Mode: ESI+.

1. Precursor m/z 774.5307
146.989 5
158.970 2
184.075 100
185.076 7
216.924 3
226.954 3
252.877 2
339.282 2
413.277 8
437.182 7
452.280 3
470.287 21 C21H45NO8P+
471.292 7
472.280 2
722.555 3
772.517 3
772.556 3
774.541 17
Assignment: Tentatively the lipid PS 35:2 (C41H76NO10P, [M+H]+). A better scan would help confirm this. Estimated probability 0.54. tR 8.3 min.

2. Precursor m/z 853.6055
158.962 8
184.070 12
185.070 8
200.954 9
226.961 9 C4H4O9P+
310.929 8
336.939 8
365.316 9
378.917 9
383.321 10
414.286 8 C22H40NO6+
446.908 9
516.331 10
627.523 9
725.515 8 C41H74O8P+
769.477 8
784.597 14
792.550 8 C45H79NO8P+
792.594 14
793.573 10 C46H82O8P+
851.633 9
853.606 100 C47H86N2O9P+ precursor
Assignment: Ion formula probably C47H86N2O9P+. tR 8.4 min.

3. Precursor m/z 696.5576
149.133 10 C11H17+
158.083 35 C7H12NO3+
159.121 9
161.136 23
163.150 11 C12H19+
175.150 27 C13H19+
185.132 13 C14H17+
189.129 10 C13H17O+
189.166 14 C14H21+
199.150 13 C15H19+
201.167 79
202.168 15
211.147 14 C16H19+
212.128 15 C11H18NO3+
215.177 47 C16H23+
252.161 18 C14H22NO3+
304.191 10 C18H26NO3+
321.259 23 C24H33+
339.268 63 C24H35O+
340.270 14
414.299 100 C26H40NO3+
415.300 25
Assignment: Ion formula probably C44H74NO5+. Estimated probability 0.81. tR 9.0 min.

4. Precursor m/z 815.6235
120.965 4
135.006 7
146.976 5
184.073 100 C5H15NO4P+
185.078 7
200.949 17
216.927 9
218.904 4
226.943 9
270.979 4
299.057 6
338.929 4
464.323 4
544.273 5
607.571 4
629.549 7
632.814 5
735.564 4
812.626 5
813.608 12
815.615 40
Assignment: Ion formula probably C45H88N2O8P+. tR 9.3 min.

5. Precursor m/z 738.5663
200.956 2
216.925 2
226.947 5
379.264 2
436.280 5 C26H39NNaO3+
437.291 3
454.292 100 C26H41NNaO4+
455.222 5
455.295 26
456.304 6 C26H43NNaO4+
457.303 2
736.544 8
738.563 67 C44H77NNaO6+ precursor
Assignment: [M+Na]+ of C44H77NO6; a weak lead is CCCCCCCCCCCCCCCCCC(=O)OC1CCC2(C)C(CCC3C2CC(O)C2(C)C(C(C)CCC(=O)NCC(=O)O)CCC32)C1 or something close to it. Class: Steroids and steroid derivatives. Estimated probability 0.51. tR 9.4 min.
Ranked candidates for C44H77NO6 [M+Na]+: CCCCCCCCCCCCCCCCCC(=O)OC1CCC2(C)C(CCC3C2CC(O)C2(C)C(C(C)CCC(=O)NCC(=O)O)CCC32)C1, p=0.35; CCCCCCCCCCCCCCCCCC(=O)OC1CCC2(C)C(C1)CC(O)C1C2CCC2(C)C(C(C)CCC(=O)NCC(=O)O)CCC12 (in silico), p=0.06; other, p=0.59

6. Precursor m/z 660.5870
158.966 2
226.919 2
226.950 3
252.270 3 C17H34N+
264.267 7
282.278 2 C18H36NO+
299.143 1
660.586 100 C40H79NNaO4+ precursor
Assignment: C40H79NNaO4+; most likely C40H79NO4 as [M+Na]+. No structure assigned. A better scan would help confirm this. Estimated probability 0.71. tR 10.9 min.

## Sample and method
Source given for the study: animalia
Acquired on: maXis
Preparation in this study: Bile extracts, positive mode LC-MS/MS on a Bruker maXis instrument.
Method: positive mode LC-MS/MS, maXis
Material: bile
Title: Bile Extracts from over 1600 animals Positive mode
